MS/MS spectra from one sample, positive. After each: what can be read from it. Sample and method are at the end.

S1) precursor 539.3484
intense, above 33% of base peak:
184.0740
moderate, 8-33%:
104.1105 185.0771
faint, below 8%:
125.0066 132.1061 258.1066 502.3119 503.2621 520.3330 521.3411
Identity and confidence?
A weak lead: LPC 18:1;O or its isomer PC O-18:1;O, C26H52NO8P, [M+H]+. What was isolated is the M+1 isotope of that ion. (p = 0.50). RT = 5.5 min

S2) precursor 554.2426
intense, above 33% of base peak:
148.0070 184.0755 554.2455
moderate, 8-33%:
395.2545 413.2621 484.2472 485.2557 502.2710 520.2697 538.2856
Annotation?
No confident formula. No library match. RT = 4.7 min

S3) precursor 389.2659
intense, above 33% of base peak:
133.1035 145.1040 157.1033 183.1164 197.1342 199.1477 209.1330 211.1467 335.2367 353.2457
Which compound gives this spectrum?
Composition C24H37O4+; not identified further. A better scan would help confirm this. RT = 5.1 min

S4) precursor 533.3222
intense, above 33% of base peak:
126.0249 [C5H6N2S+•] 337.2532 462.2650 480.2801 [C26H42NO5S+]
moderate, 8-33%:
148.0048 159.1166 [C12H15+] 161.1352 [C9H21S+] 319.2368 [C19H31N2O2+] 353.2441 [C19H33N2O4+] 355.2575
What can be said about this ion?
C26H49N2O7S+; most likely C26H45NO7S as [M+NH4]+. No structure assigned. Likely class: Steroids and steroid derivatives. (p = 0.78). RT = 4.5 min.
Ranked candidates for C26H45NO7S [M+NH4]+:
taurohyocholic acid, CC(CCC(=O)NCCS(=O)(=O)O)C1CCC2C3C(O)C(O)C4CC(O)CCC4(C)C3CCC12C (0.08)
CC(CCC(=O)NCCS(=O)(=O)O)C1CCC2C3(O)CCC4CC(O)CCC4(C)C3CC(O)C12C (0.04)
something else (0.88)

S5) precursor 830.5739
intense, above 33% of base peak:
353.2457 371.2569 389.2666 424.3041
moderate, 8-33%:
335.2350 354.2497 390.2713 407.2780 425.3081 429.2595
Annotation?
Composition C48H80NO10+; not identified further. Another ion of the same compound would help confirm this. RT = 5.1 min

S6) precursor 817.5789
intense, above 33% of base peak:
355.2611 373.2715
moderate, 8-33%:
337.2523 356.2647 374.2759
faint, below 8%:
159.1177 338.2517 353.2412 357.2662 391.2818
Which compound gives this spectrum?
Composition C48H81O10+; not identified further. A better scan would help confirm this. RT = 5.0 min

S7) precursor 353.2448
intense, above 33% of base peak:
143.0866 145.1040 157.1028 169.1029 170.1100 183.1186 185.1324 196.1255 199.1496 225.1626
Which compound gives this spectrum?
Composition C24H33O2+; not identified further. A better scan would help confirm this. RT = 5.1 min

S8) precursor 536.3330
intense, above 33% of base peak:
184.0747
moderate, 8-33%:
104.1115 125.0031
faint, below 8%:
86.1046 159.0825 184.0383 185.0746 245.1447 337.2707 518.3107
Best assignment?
Composition C26H51NO8P+; not identified further. A better scan would help confirm this. RT = 5.4 min

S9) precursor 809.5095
intense, above 33% of base peak:
229.1551 [C11H21N2O3+] 298.1752 316.1853 [C12H24N6O4+•] 526.3229 581.3612 [C23H49N8O9+]
moderate, 8-33%:
177.0560 207.0690 [C14H9NO+•] 265.1552 [C14H21N2O3+] 527.3250 809.5076 [C39H69N8O10+ precursor]
Best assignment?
Ion formula probably C39H69N8O10+. (p = 0.58). RT = 4.5 min

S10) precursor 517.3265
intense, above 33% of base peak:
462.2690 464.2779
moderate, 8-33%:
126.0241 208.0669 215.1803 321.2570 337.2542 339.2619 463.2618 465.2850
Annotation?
Ion formula probably C26H49N2O6S+. RT = 5.2 min

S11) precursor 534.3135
intense, above 33% of base peak:
184.0742 [C5H15NO4P+]
moderate, 8-33%:
104.1129 185.0751 462.2673 475.2428
faint, below 8%:
173.1253 203.0872 213.1614 337.2534 [C24H33O+] 518.3132
What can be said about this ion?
Ion formula probably C26H49NO8P+. A better scan would help confirm this. (p = 0.85). RT = 5.5 min

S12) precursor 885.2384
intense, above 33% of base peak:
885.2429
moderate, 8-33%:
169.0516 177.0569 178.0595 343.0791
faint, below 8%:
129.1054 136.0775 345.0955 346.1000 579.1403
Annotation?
Composition C40H46NaO21+; not identified further. A better scan would help confirm this. RT = 5.3 min

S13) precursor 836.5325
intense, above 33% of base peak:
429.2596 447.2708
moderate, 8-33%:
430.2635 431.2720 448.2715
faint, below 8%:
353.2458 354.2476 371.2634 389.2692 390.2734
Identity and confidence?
Ion formula probably C48H76NaO10+. What was isolated is the M+1 isotope of that ion. (p = 0.80). RT = 5.1 min

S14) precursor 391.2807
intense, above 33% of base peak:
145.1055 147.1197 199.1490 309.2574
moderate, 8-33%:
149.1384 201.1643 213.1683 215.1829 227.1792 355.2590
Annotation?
C24H39O4+; most likely C24H38O4 as [M+H]+. No structure assigned. Much of the strong signal is not assigned to this ion. RT = 5.9 min

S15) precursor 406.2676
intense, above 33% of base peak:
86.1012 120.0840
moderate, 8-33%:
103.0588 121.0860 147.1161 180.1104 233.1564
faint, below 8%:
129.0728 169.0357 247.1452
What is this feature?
Ion formula probably C22H36N3O4+. Much of the strong signal is not assigned to this ion. RT = 4.6 min

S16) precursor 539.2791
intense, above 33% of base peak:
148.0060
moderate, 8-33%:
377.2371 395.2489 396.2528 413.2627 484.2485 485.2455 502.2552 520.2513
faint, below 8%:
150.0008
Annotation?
Tentatively Taurocholic acid, CC(CCC(=O)NCCS(=O)(=O)O)C1CCC2C3C(O)CC4CC(O)CCC4(C)C3CC(O)C12C or a related isomer (C26H45NO7S, [M+Na]+). What was isolated is the M+1 isotope of that ion. (p = 0.57). RT = 4.7 min

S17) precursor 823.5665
intense, above 33% of base peak:
258.1110 [C12H18O6+•] 431.2743 [C33H35+] 480.3419
moderate, 8-33%:
120.0870 136.0728 355.2665 432.2809
faint, below 8%:
431.2077 [C24H31O7+] 481.3647 [C30H50NaO3+] 482.3390
What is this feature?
Ion formula probably C48H80NaO9+. Another ion of the same compound would help confirm this. (p = 0.80). RT = 5.6 min

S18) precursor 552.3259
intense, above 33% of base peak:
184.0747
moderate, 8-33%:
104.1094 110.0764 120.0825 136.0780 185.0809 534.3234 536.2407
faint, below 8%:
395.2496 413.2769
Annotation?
Ion formula probably C26H51NO9P+. RT = 4.9 min

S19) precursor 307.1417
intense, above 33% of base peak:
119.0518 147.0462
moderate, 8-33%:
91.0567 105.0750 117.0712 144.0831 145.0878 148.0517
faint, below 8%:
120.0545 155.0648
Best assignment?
Ion formula probably C19H19N2O2+. A better scan would help confirm this. Much of the strong signal is not assigned to this ion. RT = 5.0 min

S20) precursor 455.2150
intense, above 33% of base peak:
177.0556 [C10H9O3+]
moderate, 8-33%:
117.0361 145.0299 146.0348 178.0598
faint, below 8%:
105.0723 145.0810 146.0636 149.0637 279.1695 [C15H23N2O3+]
Which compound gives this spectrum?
C25H31N2O6+; most likely C25H30N2O6 as [M+H]+. No structure assigned. A better scan would help confirm this. (p = 0.71). RT = 4.5 min

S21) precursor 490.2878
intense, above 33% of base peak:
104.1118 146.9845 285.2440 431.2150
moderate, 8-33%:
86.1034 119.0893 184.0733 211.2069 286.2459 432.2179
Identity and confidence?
Composition C22H46NNaO7P+; not identified further. A better scan would help confirm this. RT = 6.0 min

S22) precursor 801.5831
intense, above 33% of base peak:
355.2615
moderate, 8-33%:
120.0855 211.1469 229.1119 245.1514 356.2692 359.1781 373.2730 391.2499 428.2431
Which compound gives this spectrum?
Ion formula probably C48H81O9+. A better scan would help confirm this. RT = 5.5 min

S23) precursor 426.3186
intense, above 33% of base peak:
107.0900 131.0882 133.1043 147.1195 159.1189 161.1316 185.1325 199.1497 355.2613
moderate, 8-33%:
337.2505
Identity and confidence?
Composition C24H44NO5+; not identified further. A better scan would help confirm this. Much of the strong signal is not assigned to this ion. RT = 5.2 min

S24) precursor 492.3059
intense, above 33% of base peak:
184.0755 [C12H10NO+]
moderate, 8-33%:
104.1116 125.0033 185.0792
faint, below 8%:
79.0416 86.1013 123.0463 146.9836 [C4H4O4P+] 285.2418 492.3092 [C24H47NO7P+ precursor]
Best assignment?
Probably LPC 16:2, C24H46NO7P, as [M+H]+. A better scan would help confirm this. (p = 0.71). RT = 5.9 min

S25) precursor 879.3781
intense, above 33% of base peak:
177.0568 [C13H7N+•] 439.1869 [C24H27N2O6+] 615.2352 [C34H35N2O9+]
moderate, 8-33%:
178.0595 323.0927 411.1898 440.1878 587.2415 616.2394
faint, below 8%:
465.1642
Best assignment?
C48H55N4O12+; most likely C48H54N4O12 as [M+H]+. No structure assigned. (p = 0.73). RT = 4.6 min

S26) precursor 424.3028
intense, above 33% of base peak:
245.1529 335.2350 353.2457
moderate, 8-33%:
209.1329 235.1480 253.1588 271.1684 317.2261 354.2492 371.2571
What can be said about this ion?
Composition C24H42NO5+; not identified further. A better scan would help confirm this. RT = 5.1 min

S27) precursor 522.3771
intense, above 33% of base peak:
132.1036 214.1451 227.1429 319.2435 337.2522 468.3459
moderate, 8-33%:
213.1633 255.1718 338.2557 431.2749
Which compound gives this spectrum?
Composition C30H52NO6+; not identified further. A better scan would help confirm this. Much of the strong signal is not assigned to this ion. RT = 5.6 min

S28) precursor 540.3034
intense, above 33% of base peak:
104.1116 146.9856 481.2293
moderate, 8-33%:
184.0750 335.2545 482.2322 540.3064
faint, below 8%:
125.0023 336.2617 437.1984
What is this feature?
Composition C26H48NNaO7P+; not identified further. A better scan would help confirm this. RT = 6.1 min

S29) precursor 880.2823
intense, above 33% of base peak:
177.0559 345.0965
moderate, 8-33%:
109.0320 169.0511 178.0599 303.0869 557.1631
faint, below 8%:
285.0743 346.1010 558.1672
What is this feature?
Ion formula probably C40H50NO21+. A better scan would help confirm this. RT = 5.3 min

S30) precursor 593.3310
intense, above 33% of base peak:
343.1633 [C14H23N4O6+] 344.1706 [C14H24N4O6+•]
moderate, 8-33%:
345.1779 [C14H25N4O6+] 468.2473 469.2565 [C26H35N3O5+•] 593.3356 [C33H45N4O6+ precursor]
faint, below 8%:
120.0834 470.2645 [C26H36N3O5+] 554.2477 591.3225
What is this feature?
C33H45N4O6+; most likely C33H44N4O6 as [M+H]+. No structure assigned. (p = 0.85). RT = 4.5 min.
Ranked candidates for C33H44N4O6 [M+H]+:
CCC1=C(C)C(=O)NC1CC1=NC(=Cc2[nH]c(CC3NC(=O)C(CC)C3C)c(C)c2CCC(=O)O)C(CCC(=O)O)=C1C (in silico) (0.12)
CCC=C(C)C(Cc1[nH]c(C=C2N=C(CC3NC(=O)C(C)=C3CC)C(C)=C2CCC(=O)O)c(CCC(=O)O)c1C)NC=O (0.04)
something else (0.84)

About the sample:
Source: Mus musculus
Mass spectrometer: maXis 4G
Study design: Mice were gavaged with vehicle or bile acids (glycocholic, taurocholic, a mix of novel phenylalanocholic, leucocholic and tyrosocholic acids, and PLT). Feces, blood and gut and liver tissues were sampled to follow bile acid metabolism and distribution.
This injection: extract: methanol-water (7:3); treatment: PLT bile acid gavage; material: stomach
Study: Bile acids gavage experiment
MassIVE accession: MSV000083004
